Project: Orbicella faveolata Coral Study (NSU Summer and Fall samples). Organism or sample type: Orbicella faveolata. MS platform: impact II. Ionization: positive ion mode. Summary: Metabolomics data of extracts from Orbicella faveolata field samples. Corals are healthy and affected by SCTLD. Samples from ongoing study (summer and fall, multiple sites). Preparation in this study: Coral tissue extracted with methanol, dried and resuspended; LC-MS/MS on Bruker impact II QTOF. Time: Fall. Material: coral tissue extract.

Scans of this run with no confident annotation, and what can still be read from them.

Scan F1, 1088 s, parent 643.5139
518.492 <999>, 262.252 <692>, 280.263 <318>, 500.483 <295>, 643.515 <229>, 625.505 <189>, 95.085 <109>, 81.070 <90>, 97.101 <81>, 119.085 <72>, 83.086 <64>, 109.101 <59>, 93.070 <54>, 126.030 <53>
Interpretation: Neutral losses: H2O to 625.505. Peaks explained: 518.492 C34H64NO2+, 280.263 C18H34NO+, 262.252 C18H32N+. C36H72N2O5P+; most likely C36H71N2O5P as [M+H]+. No structure assigned.
Candidates for C36H71N2O5P [M+H]+, with the chance of each: 57% CCCCCCCCCC=CCCC=CC(O)C(COP(=O)(O)CCN)NC(=O)CCCCCCCCCCCCCCC; 43% not listed

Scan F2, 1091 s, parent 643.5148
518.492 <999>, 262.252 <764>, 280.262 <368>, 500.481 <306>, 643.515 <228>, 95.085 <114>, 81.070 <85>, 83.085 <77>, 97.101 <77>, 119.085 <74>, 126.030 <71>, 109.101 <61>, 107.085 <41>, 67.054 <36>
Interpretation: Assigned ions: 518.492 C34H64NO2+, 262.252 C18H32N+. C36H72N2O5P+; most likely C36H71N2O5P as [M+H]+. No structure assigned.
Candidates for C36H71N2O5P [M+H]+, with the chance of each: 57% CCCCCCCCCC=CCCC=CC(O)C(COP(=O)(O)CCN)NC(=O)CCCCCCCCCCCCCCC; 43% not listed

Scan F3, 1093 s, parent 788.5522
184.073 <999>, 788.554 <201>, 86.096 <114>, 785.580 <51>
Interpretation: A weak lead: PC O-38:7;O, C46H80NO8P, [M+H-H2O]+. This scan alone may not settle the call.

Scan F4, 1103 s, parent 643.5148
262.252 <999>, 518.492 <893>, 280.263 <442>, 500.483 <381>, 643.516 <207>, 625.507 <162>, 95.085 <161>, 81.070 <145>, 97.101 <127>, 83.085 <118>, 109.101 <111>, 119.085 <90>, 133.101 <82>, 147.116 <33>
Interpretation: Neutral losses: H2O to 625.507. Peaks explained: 625.507 C36H70N2O4P+, 518.492 C34H64NO2+, 500.483 C34H62NO+, 280.263 C18H34NO+, 262.252 C18H32N+, 95.085 C7H11+. C36H72N2O5P+; most likely C36H71N2O5P as [M+H]+. No structure assigned.
Candidates for C36H71N2O5P [M+H]+, with the chance of each: 57% CCCCCCCCCC=CCCC=CC(O)C(COP(=O)(O)CCN)NC(=O)CCCCCCCCCCCCCCC; 43% not listed

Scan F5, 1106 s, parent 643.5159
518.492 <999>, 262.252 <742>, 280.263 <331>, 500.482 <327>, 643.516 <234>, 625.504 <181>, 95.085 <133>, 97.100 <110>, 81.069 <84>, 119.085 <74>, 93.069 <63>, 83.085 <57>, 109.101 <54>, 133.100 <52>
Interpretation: Neutral losses: H2O to 625.504. Assigned ions: 625.504 C36H70N2O4P+, 518.492 C34H64NO2+, 500.482 C34H62NO+, 280.263 C18H34NO+, 262.252 C18H32N+, 95.085 C7H11+. C36H72N2O5P+; most likely C36H71N2O5P as [M+H]+. No structure assigned.
Candidates for C36H71N2O5P [M+H]+, with the chance of each: 57% CCCCCCCCCC=CCCC=CC(O)C(COP(=O)(O)CCN)NC(=O)CCCCCCCCCCCCCCC; 43% not listed

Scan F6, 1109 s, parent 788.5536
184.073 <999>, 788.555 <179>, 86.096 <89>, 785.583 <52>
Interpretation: Ion formula probably C46H79NO7P+. This scan alone may not settle the call.

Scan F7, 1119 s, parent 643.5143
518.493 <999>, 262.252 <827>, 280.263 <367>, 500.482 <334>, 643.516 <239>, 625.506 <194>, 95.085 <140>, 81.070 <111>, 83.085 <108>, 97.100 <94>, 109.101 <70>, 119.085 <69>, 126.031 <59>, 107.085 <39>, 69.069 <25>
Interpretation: Neutral losses: H2O to 625.506. Main product ions: 518.493 C34H64NO2+, 500.482 C34H62NO+, 280.263 C18H34NO+, 262.252 C18H32N+. C36H72N2O5P+; most likely C36H71N2O5P as [M+H]+. No structure assigned.
Candidates for C36H71N2O5P [M+H]+, with the chance of each: 57% CCCCCCCCCC=CCCC=CC(O)C(COP(=O)(O)CCN)NC(=O)CCCCCCCCCCCCCCC; 43% not listed

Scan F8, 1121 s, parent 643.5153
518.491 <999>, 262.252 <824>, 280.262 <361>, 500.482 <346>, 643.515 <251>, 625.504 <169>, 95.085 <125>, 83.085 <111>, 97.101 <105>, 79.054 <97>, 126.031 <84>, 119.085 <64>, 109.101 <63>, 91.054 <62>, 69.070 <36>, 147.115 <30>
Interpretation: Neutral losses: H2O to 625.504. C36H72N2O5P+; most likely C36H71N2O5P as [M+H]+. No structure assigned.
Candidates for C36H71N2O5P [M+H]+, with the chance of each: 57% CCCCCCCCCC=CCCC=CC(O)C(COP(=O)(O)CCN)NC(=O)CCCCCCCCCCCCCCC; 43% not listed
